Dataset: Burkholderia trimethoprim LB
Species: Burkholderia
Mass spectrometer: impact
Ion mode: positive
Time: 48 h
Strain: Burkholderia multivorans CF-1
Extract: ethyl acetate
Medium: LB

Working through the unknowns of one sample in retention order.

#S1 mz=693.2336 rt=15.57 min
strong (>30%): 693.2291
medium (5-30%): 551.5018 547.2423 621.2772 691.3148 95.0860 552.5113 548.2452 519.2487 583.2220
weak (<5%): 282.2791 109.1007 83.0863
Small ions: 95.0860 C7H11+, 83.0863 C6H11+. No formula scored well. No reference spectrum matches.

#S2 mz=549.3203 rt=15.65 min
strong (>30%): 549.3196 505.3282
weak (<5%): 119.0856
Mass differences fit CO2 to 505.3282. Ion C32H46NaO6+, likely [M+Na]+ of C32H46O6; structure open. This scan alone may not settle the call. Estimated probability 0.84.

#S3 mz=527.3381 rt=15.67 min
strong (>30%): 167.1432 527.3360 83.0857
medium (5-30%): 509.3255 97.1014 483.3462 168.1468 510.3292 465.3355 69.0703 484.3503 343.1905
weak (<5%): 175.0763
Mass differences fit H2O to 509.3255, CO2 to 483.3462. Fragments: 509.3255 C32H45O5+, 483.3462 C31H47O4+, 465.3355 C31H45O3+, 167.1432 C11H19O+, 97.1014 C7H13+, 83.0857 C6H11+. Ion C32H47O6+, likely [M+H]+ of C32H46O6; structure open. Estimated probability 0.73.

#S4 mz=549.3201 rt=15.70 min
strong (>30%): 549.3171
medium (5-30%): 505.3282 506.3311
Mass differences fit CO2 to 505.3282. Ion C32H46NaO6+, likely [M+Na]+ of C32H46O6; structure open. Estimated probability 0.90.

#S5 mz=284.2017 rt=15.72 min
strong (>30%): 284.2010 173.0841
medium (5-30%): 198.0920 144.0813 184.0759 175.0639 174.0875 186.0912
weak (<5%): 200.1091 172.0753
[M+H]+ of C19H25NO; best candidate, uncertain: 3-methyl-2-[(E)-non-2-enyl]-1H-quinolin-4-one, CCCCCCC=CCc1[nH]c2ccccc2c(=O)c1C. Class: Quinolines and derivatives. Estimated probability 0.61.
Structure candidates for C19H25NO [M+H]+, most likely first: 3-methyl-2-[(E)-non-2-enyl]-1H-quinolin-4-one, CCCCCCC=CCc1[nH]c2ccccc2c(=O)c1C, p=61% | 2-methyl-3-[(Z)-non-2-enyl]-1H-quinolin-4-one, CCCCCCC=CCc1c(C)[nH]c2ccccc2c1=O, p=6% | something else, p=33%

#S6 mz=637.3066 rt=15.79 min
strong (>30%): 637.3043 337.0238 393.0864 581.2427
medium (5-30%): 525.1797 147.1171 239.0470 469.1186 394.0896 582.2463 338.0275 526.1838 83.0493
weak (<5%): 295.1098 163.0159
Mass differences fit C4H8 to 581.2427. Best ion formula, uncertain: C33H51O8P2+. Estimated probability 0.58.

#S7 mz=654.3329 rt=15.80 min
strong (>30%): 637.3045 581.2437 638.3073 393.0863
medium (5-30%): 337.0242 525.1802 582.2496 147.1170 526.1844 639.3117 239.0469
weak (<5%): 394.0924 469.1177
Mass differences fit NH3 to 637.3045. Small ions: 147.1170 C11H15+. Candidate ion formulas, none certain: C42H44N3O4+ (92% of fragment height). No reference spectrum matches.

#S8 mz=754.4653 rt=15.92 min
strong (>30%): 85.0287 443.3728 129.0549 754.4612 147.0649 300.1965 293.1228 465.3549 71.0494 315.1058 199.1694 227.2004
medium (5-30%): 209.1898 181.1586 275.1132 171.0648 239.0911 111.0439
Small ions: 85.0287 C4H5O2+. Candidate ion formulas, none certain: C40H69NO10P+ (96% of fragment height). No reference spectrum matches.

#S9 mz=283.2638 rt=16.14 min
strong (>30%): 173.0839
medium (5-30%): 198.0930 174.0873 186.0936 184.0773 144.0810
Composition C18H35O2+; not identified further. This scan alone may not settle the call. Some main peaks are unassigned, so the spectrum may be mixed.

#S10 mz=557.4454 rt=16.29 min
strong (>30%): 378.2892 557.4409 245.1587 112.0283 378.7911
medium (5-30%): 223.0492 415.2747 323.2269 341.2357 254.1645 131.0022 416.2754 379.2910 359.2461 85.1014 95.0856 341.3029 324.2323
Small ions: 95.0856 C7H11+, 85.1014 C6H13+. No formula scored well. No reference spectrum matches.

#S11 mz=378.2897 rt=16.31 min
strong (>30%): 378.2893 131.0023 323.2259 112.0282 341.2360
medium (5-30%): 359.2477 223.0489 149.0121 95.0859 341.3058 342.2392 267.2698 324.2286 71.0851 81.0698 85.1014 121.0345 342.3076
Small ions: 95.0859 C7H11+, 81.0698 C6H9+, 71.0851 C5H11+. No formula scored well. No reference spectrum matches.

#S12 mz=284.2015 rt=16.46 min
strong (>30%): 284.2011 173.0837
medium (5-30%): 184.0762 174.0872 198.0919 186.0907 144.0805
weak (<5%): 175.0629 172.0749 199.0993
Assigned ions: 198.0919 C13H12NO+, 186.0907 C12H12NO+, 184.0762 C12H10NO+, 172.0749 C11H10NO+, 144.0805 C10H10N+. [M+H]+ of C19H25NO; best candidate, uncertain: 3-methyl-2-[(E)-non-2-enyl]-1H-quinolin-4-one, CCCCCCC=CCc1[nH]c2ccccc2c(=O)c1C. Estimated probability 0.61.
Structure candidates for C19H25NO [M+H]+, most likely first: 3-methyl-2-[(E)-non-2-enyl]-1H-quinolin-4-one, CCCCCCC=CCc1[nH]c2ccccc2c(=O)c1C, p=61% | 2-methyl-3-[(Z)-non-2-enyl]-1H-quinolin-4-one, CCCCCCC=CCc1c(C)[nH]c2ccccc2c1=O, p=6% | something else, p=33%

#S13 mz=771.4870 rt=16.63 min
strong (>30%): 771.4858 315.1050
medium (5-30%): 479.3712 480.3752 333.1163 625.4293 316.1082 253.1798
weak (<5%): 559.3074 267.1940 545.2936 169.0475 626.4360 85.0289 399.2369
Mass differences fit C6H10O4 to 625.4293. Ion C39H72NaO13+, likely [M+Na]+ of C39H72O13; structure open. Estimated probability 0.84.
Structure candidates for C39H72O13 [M+Na]+, most likely first: CCCCCCCCCCCC(CC(=O)OC(CCCCCCCCCC)CC(=O)O)OC1OC(C)C(O)C(O)C1OC1OC(C)C(O)C(O)C1O (in silico), p=13% | CCCCCCCCCCCC(CC(=O)O)OC(=O)CC(CCCCCCCCCC)OC1OC(C)C(O)C(O)C1OC1OC(C)C(O)C(O)C1O (in silico), p=4% | something else, p=83%

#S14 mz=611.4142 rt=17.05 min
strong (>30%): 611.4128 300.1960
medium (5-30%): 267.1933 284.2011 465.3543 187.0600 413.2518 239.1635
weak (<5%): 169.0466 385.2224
Mass differences fit C6H10O4 to 465.3543. Ion C32H60NaO9+, likely [M+Na]+ of C32H60O9; structure open. Class: Fatty Acyls. Estimated probability 0.99.
Structure candidates for C32H60O9 [M+Na]+, most likely first: CCCCCCCCCCCC(CC(=O)OC(CCCCCCCCC)CC(=O)O)OC1OC(C)C(O)C(O)C1O, p=48% | CCCCCCCCCCCC(CC(=O)O)OC(=O)CC(CCCCCCCCC)OC1OC(C)C(O)C(O)C1O (in silico), p=9% | something else, p=43%

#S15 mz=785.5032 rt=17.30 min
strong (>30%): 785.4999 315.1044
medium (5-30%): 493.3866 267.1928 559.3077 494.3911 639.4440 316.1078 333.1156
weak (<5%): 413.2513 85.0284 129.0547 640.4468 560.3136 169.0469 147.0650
Mass differences fit C6H10O4 to 639.4440. Assigned ions: 559.3077 C26H48NaO11+, 333.1156 C12H22NaO9+, 267.1928 C14H28NaO3+, 169.0469 C6H10NaO4+, 129.0547 C6H9O3+, 85.0284 C4H5O2+. Likely CCCCCCCCCCCC(CC(=O)O)OC(=O)CC(CCCCCCCCCCC)OC1OC(C)C(O)C(O)C1OC1OC(C)C(O)C(O)C1O or a close isomer (C40H74O13, [M+Na]+). Class: Fatty Acyls. Estimated probability 0.72.
Structure candidates for C40H74O13 [M+Na]+, most likely first: CCCCCCCCCCCC(CC(=O)O)OC(=O)CC(CCCCCCCCCCC)OC1OC(C)C(O)C(O)C1OC1OC(C)C(O)C(O)C1O, p=72% | something else, p=28%

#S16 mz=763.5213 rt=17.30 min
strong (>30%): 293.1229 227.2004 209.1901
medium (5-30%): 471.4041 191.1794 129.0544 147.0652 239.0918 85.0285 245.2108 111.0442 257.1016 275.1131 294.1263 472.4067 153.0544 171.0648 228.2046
Peaks explained: 293.1229 C12H21O8+, 227.2004 C14H27O2+, 209.1901 C14H25O+. Tentatively CCCCCCCCCCCC(CC(=O)O)OC(=O)CC(CCCCCCCCCCC)OC1OC(C)C(O)C(O)C1OC1OC(C)C(O)C(O)C1O or a related isomer (C40H74O13, [M+H]+). Class: Fatty Acyls. Estimated probability 0.55.
Structure candidates for C40H74O13 [M+H]+, most likely first: CCCCCCCCCCCC(CC(=O)O)OC(=O)CC(CCCCCCCCCCC)OC1OC(C)C(O)C(O)C1OC1OC(C)C(O)C(O)C1O, p=55% | something else, p=45%

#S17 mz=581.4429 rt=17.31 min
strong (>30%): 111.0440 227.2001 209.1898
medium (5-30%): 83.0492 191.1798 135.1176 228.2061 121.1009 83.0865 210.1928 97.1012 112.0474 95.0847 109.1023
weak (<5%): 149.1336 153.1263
Small ions: 135.1176 C10H15+, 121.1009 C9H13+, 83.0865 C6H11+. Candidate ion formulas, none certain: C34H61O7+ (83% of fragment height); C32H62NaO7+ (87% of fragment height). Top candidate: [M+H]+ of C34H60O7. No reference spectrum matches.

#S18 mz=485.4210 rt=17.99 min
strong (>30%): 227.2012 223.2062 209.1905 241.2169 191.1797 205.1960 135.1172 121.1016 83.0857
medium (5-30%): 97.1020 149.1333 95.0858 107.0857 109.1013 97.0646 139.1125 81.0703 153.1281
Main product ions: 241.2169 C15H29O2+, 227.2012 C14H27O2+, 223.2062 C15H27O+, 209.1905 C14H25O+. Best ion formula, uncertain: C29H57O5+. Estimated probability 0.72.
Structure candidates for C29H56O5 [M+H]+, most likely first: CCCCCCCCCCCC(O)CC(=O)OC(CCCCCCCCCCC)CC(=O)OC (in silico), p=11% | something else, p=89%

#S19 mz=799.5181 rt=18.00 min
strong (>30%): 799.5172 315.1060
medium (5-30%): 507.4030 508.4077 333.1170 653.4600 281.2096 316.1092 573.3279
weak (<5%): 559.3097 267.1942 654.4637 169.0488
Mass differences fit C6H10O4 to 653.4600. Ion C41H76NaO13+, likely [M+Na]+ of C41H76O13; structure open. Estimated probability 0.81.

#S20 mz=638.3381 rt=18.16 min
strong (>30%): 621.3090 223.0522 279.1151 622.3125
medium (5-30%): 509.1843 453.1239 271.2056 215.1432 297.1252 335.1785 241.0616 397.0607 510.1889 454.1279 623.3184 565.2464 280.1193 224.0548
Mass differences fit NH3 to 621.3090. Fragments: 621.3090 C33H51O7P2+, 509.1843 C25H35O7P2+, 279.1151 C15H20O3P+, 223.0522 C11H12O3P+. Best ion formula, uncertain: C33H54NO7P2+. Estimated probability 0.67.
Structure candidates for C33H50O7P2 [M+NH4]+, most likely first: CC(C)(C)c1ccc(OP2OCC3(CO2)COP(=O)(Oc2ccc(C(C)(C)C)cc2C(C)(C)C)OC3)c(C(C)(C)C)c1, p=45% | something else, p=55%

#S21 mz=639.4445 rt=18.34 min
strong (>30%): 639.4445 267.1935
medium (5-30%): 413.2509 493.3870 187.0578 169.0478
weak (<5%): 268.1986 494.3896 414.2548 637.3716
Mass differences fit C6H10O4 to 493.3870. Tentatively CCCCCCCCCCCC(CC(=O)O)OC(=O)CC(CCCCCCCCCCC)OC1OC(C)C(O)C(O)C1O or a related isomer (C34H64O9, [M+Na]+). Class: Fatty Acyls. Estimated probability 0.60.
Structure candidates for C34H64O9 [M+Na]+, most likely first: CCCCCCCCCCCC(CC(=O)O)OC(=O)CC(CCCCCCCCCCC)OC1OC(C)C(O)C(O)C1O, p=60% | something else, p=40%

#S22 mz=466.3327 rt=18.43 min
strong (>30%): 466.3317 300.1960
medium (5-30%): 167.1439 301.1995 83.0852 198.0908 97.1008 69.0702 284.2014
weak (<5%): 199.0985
Best ion formula, uncertain: C30H44NO3+. Estimated probability 0.50.

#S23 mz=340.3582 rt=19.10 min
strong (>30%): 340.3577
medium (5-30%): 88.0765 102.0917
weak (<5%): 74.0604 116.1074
Tentatively Docosanamide, CCCCCCCCCCCCCCCCCCCCCC(N)=O or a related isomer (C22H45NO, [M+H]+). Class: Fatty Acyls. Estimated probability 0.69.
Structure candidates for C22H45NO [M+H]+, most likely first: Docosanamide, CCCCCCCCCCCCCCCCCCCCCC(N)=O, p=69% | amylamine-C17:0, CCCCCCCCCCCCCCCCC(=O)NCCCCC, p=3% | something else, p=28%

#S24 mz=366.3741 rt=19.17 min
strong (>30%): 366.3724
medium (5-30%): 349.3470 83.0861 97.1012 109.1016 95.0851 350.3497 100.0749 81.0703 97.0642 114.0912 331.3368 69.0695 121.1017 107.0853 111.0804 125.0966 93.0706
Mass differences fit NH3 to 349.3470, H2O + NH3 to 331.3368. Ion C24H48NO+, likely [M+H]+ of C24H47NO; structure open. Estimated probability 0.89.

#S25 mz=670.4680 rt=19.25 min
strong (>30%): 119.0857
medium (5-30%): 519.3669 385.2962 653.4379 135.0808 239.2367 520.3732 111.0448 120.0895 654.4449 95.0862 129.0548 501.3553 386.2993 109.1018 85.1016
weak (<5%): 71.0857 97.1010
Mass differences fit NH3 to 653.4379. Fragments: 653.4379 C40H61O7+, 519.3669 C31H51O6+, 385.2962 C22H41O5+, 119.0857 C9H11+. Best ion formula, uncertain: C40H64NO7+. Estimated probability 0.70.
Structure candidates for C40H60O7 [M+NH4]+, most likely first: CCCCCCCCCCCCCCCC(=O)OCC(O)C1OC(c2ccc(C)c(C)c2)OC2COC(c3ccc(C)c(C)c3)OC21 (in silico), p=11% | CCCCCCCCCCCCCCCC(=O)OC(CO)C1OC(c2ccc(C)c(C)c2)OC2COC(c3ccc(C)c(C)c3)OC21 (in silico), p=3% | something else, p=86%
